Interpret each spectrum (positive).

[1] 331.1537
86.0981 7
105.0343 16 C7H5O+
129.0686 9
137.0592 51 C8H9O2+
143.1185 21
149.0594 100 C9H9O2+
150.0638 8
151.0755 28 C9H11O2+
157.0665 9
161.0593 7 C10H9O2+
163.0750 12 C10H11O2+
174.0683 8
189.0944 12
193.0653 12
193.1008 8 C15H13+
195.0820 16
210.0670 10
221.0613 11
221.0958 16 C16H13O+
225.0920 11 C15H13O2+
227.1053 24
240.0780 8
253.0868 22 C16H13O3+ (loss of C3H10O2)
253.1237 21 C17H17O2+ (loss of C2H6O3)
255.1002 14
267.0999 7
272.1007 8
285.1093 15
Annotation?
Likely formula C19H22O5 ([M+H]+, ion C19H23O5+). This scan alone may not settle the call. Retention time: 262 s.

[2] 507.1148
113.0235 25 C5H5O3+
131.0351 16 C5H7O4+
159.0284 13 C6H7O5+
169.0498 5 C8H9O4+
187.0597 13 C8H11O5+
230.1008 11
303.0512 100 C15H11O7+
304.0541 13
505.1156 8
Annotation?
Tentatively CCOC(=O)C1OC(Oc2c(-c3ccc(O)c(O)c3)oc3cc(O)cc(O)c3c2=O)C(O)C(O)C1O or a related isomer (C23H22O13, [M+H]+). Class: Flavonoids. Retention time: 257 s.
Chance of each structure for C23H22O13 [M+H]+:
  25% CCOC(=O)C1OC(Oc2c(-c3ccc(O)c(O)c3)oc3cc(O)cc(O)c3c2=O)C(O)C(O)C1O
  75% other

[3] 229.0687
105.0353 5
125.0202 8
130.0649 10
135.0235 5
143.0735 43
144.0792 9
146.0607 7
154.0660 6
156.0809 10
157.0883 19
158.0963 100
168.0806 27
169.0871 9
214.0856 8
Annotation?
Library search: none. No confident formula. Small ions: 156.0809 C11H10N+. Retention time: 166 s.

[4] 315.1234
105.0341 33 C7H5O+ benzoyl
106.0364 2
137.0229 2
149.0600 100 C9H9O2+ (piece *CCOC(=O)c1ccccc1)
150.0629 9
153.0168 12
165.0176 3
217.0475 5
245.0456 6 C13H9O5+ (loss of C5H10)
273.0389 6
Which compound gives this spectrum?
Likely Diethylene glycol dibenzoate, O=C(OCCOCCOC(=O)c1ccccc1)c1ccccc1 (C18H18O5, [M+H]+). Retention time: 252 s.
Chance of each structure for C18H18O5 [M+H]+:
  82% Diethylene glycol dibenzoate, O=C(OCCOCCOC(=O)c1ccccc1)c1ccccc1
  18% other

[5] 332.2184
86.0972 19 C5H12N+
105.0334 22 C7H5O+
142.1273 3
149.0593 100 C9H9O2+
150.0626 6
187.1404 3
219.1335 8 C9H19N2O4+
286.0667 3
Identity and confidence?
Best ion formula, uncertain: C15H30N3O5+. The call may need more than this one scan. Retention time: 183 s.
Chance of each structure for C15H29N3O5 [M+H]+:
  11% Ser-Leu-Leu, CC(C)CC(NC(=O)C(CC(C)C)NC(=O)C(N)CO)C(=O)O
  3% Ser-Ile-Leu, CCC(C)C(NC(=O)C(N)CO)C(=O)NC(CC(C)C)C(=O)O
  3% Ser-Leu-Ile, CCC(C)C(NC(=O)C(CC(C)C)NC(=O)C(N)CO)C(=O)O
  3% Ser-Ile-Ile, CCC(C)C(NC(=O)C(NC(=O)C(N)CO)C(C)CC)C(=O)O
  80% other

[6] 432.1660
123.0443 18 C7H7O2+
147.0444 10 C9H7O2+
153.0550 6 C8H9O3+
165.0549 100 C9H9O3+
166.0583 10
177.0548 2
195.0658 4 C10H11O4+
207.0653 10 C11H11O4+
299.0925 3
317.1021 58 C17H17O6+
318.1056 10
Identity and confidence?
Best ion formula, uncertain: C22H26NO8+. Retention time: 202 s.

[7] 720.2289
123.0472 9
139.0387 13 C7H7O3+
151.0384 4 C8H7O3+
153.0554 89 C8H9O3+
154.0586 12
163.0371 36
164.0412 5
177.0554 4 C10H9O3+
193.0503 24 C10H9O4+
259.0599 9 C14H11O5+
273.0767 20 C15H13O5+
285.0744 11
287.0934 6 C16H15O5+
291.0854 11
297.0755 33 C17H13O5+
301.0717 35 C16H13O6+
302.0772 14
313.0725 20 C17H13O6+
315.0874 100 C17H15O6+
316.0861 15
337.1006 4
405.1762 5
435.1100 26 C24H19O8+
436.1106 11
453.1164 25
454.1184 7
605.1711 40 C35H27NO9+•
606.1689 20
Which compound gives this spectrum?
Best ion formula, uncertain: C37H38NO14+. Retention time: 187 s.

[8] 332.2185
86.0973 12 C5H12N+
105.0330 26 C7H5O+
106.0395 4 C5H4N3+
133.1013 6 C10H13+
142.1219 5
144.1070 5
147.0687 4
149.0606 100 C9H9O2+
150.0673 8 C7H8N3O+
159.0818 4 C11H11O+
167.0207 4
173.1298 15 C8H17N2O2+
179.0672 11 C5H11N2O5+
187.1442 13 C9H19N2O2+
207.0664 38
208.0691 12
231.0652 5
What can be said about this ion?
Likely formula C15H29N3O5 ([M+H]+, ion C15H30N3O5+). This scan alone may not settle the call. Retention time: 208 s.
Chance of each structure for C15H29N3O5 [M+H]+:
  8% Thr-Val-Ile, CCC(C)C(NC(=O)C(NC(=O)C(N)C(C)O)C(C)C)C(=O)O
  4% Thr-Val-Leu, CC(C)CC(NC(=O)C(NC(=O)C(N)C(C)O)C(C)C)C(=O)O
  88% other

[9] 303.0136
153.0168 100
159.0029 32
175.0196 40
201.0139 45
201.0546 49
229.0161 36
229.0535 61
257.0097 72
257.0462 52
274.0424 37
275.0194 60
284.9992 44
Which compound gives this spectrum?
Ion formula C14H7O8+; adduct and structure open. This scan alone may not settle the call. Retention time: 228 s.

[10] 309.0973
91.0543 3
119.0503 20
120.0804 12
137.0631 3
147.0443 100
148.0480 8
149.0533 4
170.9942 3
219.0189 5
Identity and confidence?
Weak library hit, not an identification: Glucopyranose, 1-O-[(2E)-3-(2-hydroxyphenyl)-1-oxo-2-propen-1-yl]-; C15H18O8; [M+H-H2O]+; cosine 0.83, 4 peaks. No confident formula. Mass differences fit C6H10O5 to 147.0443. Small ions: 120.0804 C8H10N+. Retention time: 179 s.

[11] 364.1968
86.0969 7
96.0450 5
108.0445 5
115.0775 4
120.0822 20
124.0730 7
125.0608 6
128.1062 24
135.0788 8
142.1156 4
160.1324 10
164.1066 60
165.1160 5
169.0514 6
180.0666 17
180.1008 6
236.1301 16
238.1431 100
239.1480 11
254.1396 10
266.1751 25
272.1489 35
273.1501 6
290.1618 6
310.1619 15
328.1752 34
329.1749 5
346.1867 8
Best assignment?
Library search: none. No confident formula. Mass differences fit 2 H2O to 328.1752. Small ions: 125.0608 C7H9O2+, 96.0450 C5H6NO+, 86.0969 C5H12N+. Retention time: 238 s.

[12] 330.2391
72.0829 21
86.0990 14
105.0335 22 C7H5O+
116.1055 5
149.0134 5
149.0602 100 C9H9O2+
150.0637 9
163.0712 5 C5H11N2O4+
170.0990 5
171.1490 43 C9H19N2O+
172.1542 5
173.1298 28 C8H17N2O2+
196.0757 6
207.0641 10
315.0482 6
What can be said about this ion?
Tentatively Ile-Val-Val, CCC(C)C(N)C(=O)NC(C(=O)NC(C(=O)O)C(C)C)C(C)C or a related isomer (C16H31N3O4, [M+H]+). Class: Polypeptides. This scan alone may not settle the call. Retention time: 201 s.
Chance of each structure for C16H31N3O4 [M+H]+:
  16% Leu-Val-Val, CC(C)CC(N)C(=O)NC(C(=O)NC(C(=O)O)C(C)C)C(C)C
  9% Ile-Val-Val, CCC(C)C(N)C(=O)NC(C(=O)NC(C(=O)O)C(C)C)C(C)C
  75% other

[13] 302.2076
86.0975 60 C5H12N+
87.1007 4
132.1007 8
143.1185 100 C7H15N2O+
144.1197 11
171.1158 5
193.0863 4
Which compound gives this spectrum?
Best ion formula, uncertain: C14H28N3O4+. The call may need more than this one scan. Retention time: 215 s.

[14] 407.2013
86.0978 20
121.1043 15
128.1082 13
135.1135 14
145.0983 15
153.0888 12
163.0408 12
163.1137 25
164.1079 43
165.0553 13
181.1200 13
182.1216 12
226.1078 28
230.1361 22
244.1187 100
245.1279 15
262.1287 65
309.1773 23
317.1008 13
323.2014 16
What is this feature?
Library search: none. No confident formula. Small ions: 164.1079 C10H14NO+, 135.1135 C5H15N2O2+. Retention time: 190 s.

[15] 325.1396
118.0645 2
145.0769 3
147.0916 9 C9H11N2+
173.0710 11 C10H9N2O+
175.0874 11 C10H11N2O+
191.0816 100 C10H11N2O2+ (piece *n1c(=O)c(=O)[nH]c2cc(C)c(C)cc21)
192.0847 10
307.1287 7 C15H19N2O5+ (loss of H2O)
325.1399 2 C15H21N2O6+ precursor
Identity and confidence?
Likely Quinoxalinedione + 2Methyl +, Cc1cc2[nH]c(=O)c(=O)n(CC(O)C(O)C(O)CO)c2cc1C (C15H20N2O6, [M+H]+). Class: Diazanaphthalenes. Retention time: 194 s.
Chance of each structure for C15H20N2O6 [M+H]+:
  79% Quinoxalinedione + 2Methyl +, Cc1cc2[nH]c(=O)c(=O)n(CC(O)C(O)C(O)CO)c2cc1C
  5% Cc1cc2[nH]c(=O)c(=O)[nH]c2c(CC(O)C(O)C(O)CO)c1C
  16% other

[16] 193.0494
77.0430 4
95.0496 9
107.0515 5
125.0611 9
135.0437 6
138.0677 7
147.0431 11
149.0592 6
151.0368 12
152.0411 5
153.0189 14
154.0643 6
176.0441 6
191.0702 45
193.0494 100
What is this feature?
Ion formula C10H9O4+; adduct and structure open. This scan alone may not settle the call. Retention time: 253 s.

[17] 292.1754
86.0963 12 C5H12N+
87.0318 11
108.0452 10 C6H6NO+
114.0537 4
123.0447 22 C7H7O2+
126.0570 10
128.1066 11 C7H14NO+
131.0571 15
136.0392 9 C7H6NO2+
139.0377 23
140.0466 4
143.0663 5
147.0433 12
154.0534 5
160.1319 5
161.0569 5
164.1082 15 C10H14NO+
177.0233 4
182.0814 5
182.1171 47 C10H16NO2+
200.1274 100
201.1302 17
207.0643 7
218.1006 8
238.1406 9
256.1541 69 C13H22NO4+ (loss of 2 H2O)
257.1626 4
274.1651 18 C13H24NO5+ (loss of H2O)
What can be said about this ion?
Best ion formula, uncertain: C13H26NO6+. This scan alone may not settle the call. Retention time: 183 s.

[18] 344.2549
72.0836 29
84.0447 8 C4H6NO+
86.0972 100 C5H12N+
105.0328 47
107.0486 6 C7H7O+
114.0906 6
127.0876 5 C6H11N2O+
129.0640 18
131.0490 6 C9H7O+
132.1027 6 C6H14NO2+
137.0589 15 C6H7N3O+•
138.0624 8
163.0751 63 C10H11O2+
185.1656 81 C10H21N2O+
186.1691 11
197.1291 20 C10H17N2O2+
213.1579 7
229.1562 11 C11H21N2O3+
230.1624 6
235.0598 8
244.0439 6
245.1904 11 C15H23N3+•
248.0295 7
259.0560 7
263.0544 8
265.0832 7
311.1274 19
329.0672 9
What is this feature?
Best ion formula, uncertain: C17H34N3O4+. Retention time: 217 s.
Chance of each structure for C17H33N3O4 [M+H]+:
  13% Leu-Val-Ile, CCC(C)C(NC(=O)C(NC(=O)C(N)CC(C)C)C(C)C)C(=O)O
  5% Val-Ile-Leu, CCC(C)C(NC(=O)C(N)C(C)C)C(=O)NC(CC(C)C)C(=O)O
  5% Ile-Val-Leu, CCC(C)C(N)C(=O)NC(C(=O)NC(CC(C)C)C(=O)O)C(C)C
  77% other

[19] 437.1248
121.0319 8
123.0450 27 C7H7O2+
135.0442 7 C8H7O2+
147.0450 18 C9H7O2+
153.0519 5
165.0170 5
165.0546 6 C9H9O3+
167.0707 5 C9H11O3+
181.0479 38
182.0471 5
191.0349 100 C10H7O4+
192.0386 13
203.0327 5
207.0662 8 C11H11O4+
221.0437 7
231.0642 7
233.0479 5
243.0659 16 C14H11O4+
273.0768 9 C15H13O5+
285.0809 6
343.0813 12 C18H15O7+ (loss of C6H6O)
395.1137 11 C22H19O7+ (loss of C2H2O)
Best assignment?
Likely formula C24H20O8 ([M+H]+, ion C24H21O8+). Class: Flavonoids. Retention time: 255 s.
Chance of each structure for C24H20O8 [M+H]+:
  30% O=C1CC(c2ccc(O)cc2)c2c(cc(O)c3c2OC(c2ccc(O)c(O)c2)C(O)C3)O1
  9% O=C1CC(c2ccc(O)cc2)c2c(O)cc3c(c2O1)CC(O)C(c1ccc(O)c(O)c1)O3 (in silico)
  61% other

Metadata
Source given for the study: food fermentation metagenome
Mass spectrometer: maXis
Preparation in this study: Ethanol extraction of fermented liquids; C18 reversed-phase UHPLC, Bruker maXis Impact, positive polarity LC-MS/MS.
Extract: ethanol
Method: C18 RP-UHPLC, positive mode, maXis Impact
Study: GFOP - Food - Plate3 fermentedLQ
